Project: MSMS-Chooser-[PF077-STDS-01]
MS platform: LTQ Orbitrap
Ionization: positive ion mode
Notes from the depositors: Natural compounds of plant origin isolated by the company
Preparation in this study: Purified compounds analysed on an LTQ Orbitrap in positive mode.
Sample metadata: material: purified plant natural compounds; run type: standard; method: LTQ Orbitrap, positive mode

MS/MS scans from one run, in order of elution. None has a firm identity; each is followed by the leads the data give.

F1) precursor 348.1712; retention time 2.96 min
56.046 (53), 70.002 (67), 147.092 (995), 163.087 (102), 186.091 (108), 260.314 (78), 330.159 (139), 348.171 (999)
Best ion formula, uncertain: C21H22N3O2+.
Fragment ions: m/z 147.092 C9H11N2+; m/z 163.087 C9H11N2O+; m/z 186.091 C12H12NO+; m/z 330.159 C21H20N3O+; m/z 348.171 precursor

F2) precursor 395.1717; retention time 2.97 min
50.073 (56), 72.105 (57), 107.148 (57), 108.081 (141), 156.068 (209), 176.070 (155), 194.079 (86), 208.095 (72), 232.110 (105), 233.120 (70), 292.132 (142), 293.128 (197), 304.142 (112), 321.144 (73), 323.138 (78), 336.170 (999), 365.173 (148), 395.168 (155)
Ranked ion formulas (unconfirmed): C21H23N4O4+ 0.29. Low-mass fragments fit 108.081 C7H10N+.

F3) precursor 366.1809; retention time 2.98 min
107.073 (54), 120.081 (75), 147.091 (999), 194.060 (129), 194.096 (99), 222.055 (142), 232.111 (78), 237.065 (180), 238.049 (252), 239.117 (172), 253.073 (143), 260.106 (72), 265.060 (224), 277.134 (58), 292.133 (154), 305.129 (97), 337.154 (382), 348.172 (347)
Ranked ion formulas (unconfirmed): C21H24N3O3+ 0.84. The first would be C21H23N3O3 as [M+H]+. Under C21H24N3O3+: assigned ions: 348.172 C21H22N3O2+, 337.154 C20H21N2O3+, 305.129 C19H17N2O2+, 292.133 C19H18NO2+, 277.134 C18H17N2O+, 265.060 C15H9N2O3+, 260.106 C18H14NO+, 239.117 C15H15N2O+, 238.049 C14H8NO3+, 237.065 C14H9N2O2+, 232.111 C17H14N+, 222.055 C14H8NO2+, 194.096 C14H12N+, 194.060 C13H8NO+, 147.091 C9H11N2+, 120.081 C8H10N+. Precursor loses H2O to 348.172.

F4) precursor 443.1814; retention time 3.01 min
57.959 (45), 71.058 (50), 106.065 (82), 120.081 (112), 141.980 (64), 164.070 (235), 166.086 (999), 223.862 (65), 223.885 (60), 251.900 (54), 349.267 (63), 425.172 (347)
Best ion formula, uncertain: C23H27N2O7+.
Fragment ions: m/z 106.065 C7H8N+; m/z 120.081 C8H10N+; m/z 164.070 C9H10NO2+; m/z 166.086 C9H12NO2+; m/z 425.172 C23H25N2O6+
Chance of each structure for C23H26N2O7 [M+H]+: 42% COc1ccc(C2=NN(C(=O)CCC(=O)O)C(c3ccc(OC)c(OC)c3)C2)cc1OC; 58% other

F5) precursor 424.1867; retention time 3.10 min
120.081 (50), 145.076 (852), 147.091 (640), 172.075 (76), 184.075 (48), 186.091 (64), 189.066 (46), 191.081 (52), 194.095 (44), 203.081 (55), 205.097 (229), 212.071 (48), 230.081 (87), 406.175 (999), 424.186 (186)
C23H26N3O5+; most likely C23H25N3O5 as [M+H]+. No structure assigned.
Fragment ions: m/z 120.081 C8H10N+; m/z 145.076 C9H9N2+; m/z 147.091 C9H11N2+; m/z 172.075 C11H10NO+; m/z 184.075 C12H10NO+; m/z 186.091 C12H12NO+; m/z 189.066 C10H9N2O2+; m/z 191.081 C10H11N2O2+; m/z 194.095 C14H12N+; m/z 203.081 C11H11N2O2+; m/z 205.097 C11H13N2O2+; m/z 212.071 C13H10NO2+; m/z 230.081 C13H12NO3+; m/z 406.175 C23H24N3O4+; m/z 424.186 precursor

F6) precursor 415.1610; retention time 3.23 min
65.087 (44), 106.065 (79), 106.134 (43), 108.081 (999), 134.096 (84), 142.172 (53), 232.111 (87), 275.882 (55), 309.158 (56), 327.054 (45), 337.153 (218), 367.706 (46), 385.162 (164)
Ranked ion formulas (unconfirmed): C20H23N4O6+ 0.17. Low-mass fragments fit 134.096 C9H12N+, 108.081 C7H10N+, 106.065 C7H8N+.

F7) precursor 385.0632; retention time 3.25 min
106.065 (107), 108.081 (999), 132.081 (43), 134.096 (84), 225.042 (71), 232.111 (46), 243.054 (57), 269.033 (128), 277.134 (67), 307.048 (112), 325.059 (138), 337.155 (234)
Low-mass fragments fit 134.096 C9H12N+, 108.081 C7H10N+, 106.065 C7H8N+.

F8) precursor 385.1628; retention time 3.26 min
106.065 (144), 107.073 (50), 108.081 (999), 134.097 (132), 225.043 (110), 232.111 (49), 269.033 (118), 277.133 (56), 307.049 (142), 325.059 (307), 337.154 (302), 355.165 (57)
Low-mass fragments fit 134.097 C9H12N+, 108.081 C7H10N+, 106.065 C7H8N+.

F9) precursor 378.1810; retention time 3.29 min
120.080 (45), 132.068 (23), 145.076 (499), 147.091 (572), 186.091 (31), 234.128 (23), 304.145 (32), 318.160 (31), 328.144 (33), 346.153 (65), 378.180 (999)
Best ion formula, uncertain: C22H24N3O3+.
Fragment ions: m/z 120.080 C8H10N+; m/z 145.076 C9H9N2+; m/z 147.091 C9H11N2+; m/z 186.091 C12H12NO+; m/z 234.128 C17H16N+; m/z 304.145 C19H18N3O+; m/z 318.160 C20H20N3O+; m/z 328.144 C21H18N3O+; m/z 346.153 C21H20N3O2+; m/z 378.180 precursor

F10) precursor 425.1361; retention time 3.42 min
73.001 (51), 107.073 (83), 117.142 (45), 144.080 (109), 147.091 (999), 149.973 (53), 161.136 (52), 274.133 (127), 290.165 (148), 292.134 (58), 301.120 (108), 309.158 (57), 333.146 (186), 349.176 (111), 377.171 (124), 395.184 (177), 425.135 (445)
The ion is C22H26KO6+. This ion alone may not settle the call. Some main peaks are unassigned, so the spectrum may be mixed.

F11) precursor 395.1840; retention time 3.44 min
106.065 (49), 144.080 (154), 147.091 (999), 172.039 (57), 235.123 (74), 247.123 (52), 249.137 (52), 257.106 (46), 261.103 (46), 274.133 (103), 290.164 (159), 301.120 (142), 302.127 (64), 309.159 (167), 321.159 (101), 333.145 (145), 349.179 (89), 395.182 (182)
Ranked ion formulas (unconfirmed): C19H27N2O7+ 0.24.

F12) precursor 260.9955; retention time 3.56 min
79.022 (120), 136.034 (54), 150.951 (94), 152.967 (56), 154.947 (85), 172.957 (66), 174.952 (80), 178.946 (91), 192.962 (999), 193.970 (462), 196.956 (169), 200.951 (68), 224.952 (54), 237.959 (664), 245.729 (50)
Likely inorganic or metal-containing ion.

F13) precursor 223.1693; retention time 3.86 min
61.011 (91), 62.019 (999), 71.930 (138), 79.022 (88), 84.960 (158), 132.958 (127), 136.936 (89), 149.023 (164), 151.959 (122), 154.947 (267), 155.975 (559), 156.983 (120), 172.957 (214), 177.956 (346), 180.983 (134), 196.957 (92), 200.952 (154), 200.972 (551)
Best ion formula, uncertain: C14H23O2+. This spectrum alone may not be enough to confirm it. Some main peaks are unassigned, so the spectrum may be mixed.

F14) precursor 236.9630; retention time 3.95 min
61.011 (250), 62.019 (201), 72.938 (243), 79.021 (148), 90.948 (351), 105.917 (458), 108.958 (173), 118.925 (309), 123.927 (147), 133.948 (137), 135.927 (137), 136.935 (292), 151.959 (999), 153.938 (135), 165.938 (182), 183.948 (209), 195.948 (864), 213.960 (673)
Likely inorganic or metal-containing ion.

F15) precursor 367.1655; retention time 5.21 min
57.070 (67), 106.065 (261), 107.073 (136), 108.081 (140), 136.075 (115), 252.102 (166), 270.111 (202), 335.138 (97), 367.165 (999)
Likely picralinal, CC=C1CN2C3CC45c6ccccc6NC4(O3)C2CC1C5(C=O)C(=O)OC or a close isomer (C21H22N2O4, [M+H]+). Class: Corynanthean-type alkaloids.
Fragment ions: m/z 57.070 C4H9+; m/z 106.065 C7H8N+; m/z 108.081 C7H10N+; m/z 136.075 C8H10NO+; m/z 252.102 C16H14NO2+; m/z 270.111 C16H16NO3+; m/z 335.138 C20H19N2O3+; m/z 367.165 precursor
Chance of each structure for C21H22N2O4 [M+H]+: 28% picralinal, CC=C1CN2C3CC45c6ccccc6NC4(O3)C2CC1C5(C=O)C(=O)OC; 72% other

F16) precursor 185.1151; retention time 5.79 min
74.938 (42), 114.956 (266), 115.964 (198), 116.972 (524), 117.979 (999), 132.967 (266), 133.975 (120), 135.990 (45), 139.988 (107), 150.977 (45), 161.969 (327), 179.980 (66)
Likely inorganic or metal-containing ion.

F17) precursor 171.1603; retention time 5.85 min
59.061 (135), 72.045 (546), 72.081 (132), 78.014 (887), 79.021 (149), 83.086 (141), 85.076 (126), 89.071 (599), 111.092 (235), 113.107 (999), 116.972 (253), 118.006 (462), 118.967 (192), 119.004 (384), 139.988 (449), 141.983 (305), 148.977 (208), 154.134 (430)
C8H19N4+; most likely C8H18N4 as [M+H]+. No structure assigned. Some main peaks are unassigned, so the spectrum may be mixed.

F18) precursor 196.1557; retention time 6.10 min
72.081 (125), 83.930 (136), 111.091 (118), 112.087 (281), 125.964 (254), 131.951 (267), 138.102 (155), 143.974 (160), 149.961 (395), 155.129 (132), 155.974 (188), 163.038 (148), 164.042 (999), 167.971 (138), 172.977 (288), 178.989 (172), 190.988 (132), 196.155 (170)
Best ion formula, uncertain: C9H18N5+. Some main peaks are unassigned, so the spectrum may be mixed.

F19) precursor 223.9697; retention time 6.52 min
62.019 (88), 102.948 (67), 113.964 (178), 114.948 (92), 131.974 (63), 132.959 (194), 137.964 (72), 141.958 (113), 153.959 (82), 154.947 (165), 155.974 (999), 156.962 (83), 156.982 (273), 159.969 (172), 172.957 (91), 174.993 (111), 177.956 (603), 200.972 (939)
Likely inorganic or metal-containing ion.

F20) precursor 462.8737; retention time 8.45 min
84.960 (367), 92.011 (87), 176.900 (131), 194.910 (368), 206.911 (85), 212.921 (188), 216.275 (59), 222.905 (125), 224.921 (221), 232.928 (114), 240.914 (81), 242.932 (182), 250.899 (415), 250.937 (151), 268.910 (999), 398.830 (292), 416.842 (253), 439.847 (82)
Likely inorganic or metal-containing ion.

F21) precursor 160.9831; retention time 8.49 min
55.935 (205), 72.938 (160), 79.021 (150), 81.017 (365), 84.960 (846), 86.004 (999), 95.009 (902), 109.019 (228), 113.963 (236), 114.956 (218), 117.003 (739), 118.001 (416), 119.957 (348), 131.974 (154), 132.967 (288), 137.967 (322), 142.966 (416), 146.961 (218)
Precursor loses HPO3 to 81.017.

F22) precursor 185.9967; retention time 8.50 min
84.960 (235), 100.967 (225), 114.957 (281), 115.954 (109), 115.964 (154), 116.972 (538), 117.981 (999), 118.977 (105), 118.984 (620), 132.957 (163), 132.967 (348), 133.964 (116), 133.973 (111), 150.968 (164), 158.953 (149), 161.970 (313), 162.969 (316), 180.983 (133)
Likely inorganic or metal-containing ion.

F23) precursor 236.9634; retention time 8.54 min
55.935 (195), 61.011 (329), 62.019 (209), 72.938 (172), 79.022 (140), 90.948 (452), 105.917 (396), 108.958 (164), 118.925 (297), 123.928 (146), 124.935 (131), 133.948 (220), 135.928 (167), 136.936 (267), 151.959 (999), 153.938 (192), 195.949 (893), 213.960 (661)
Likely inorganic or metal-containing ion.
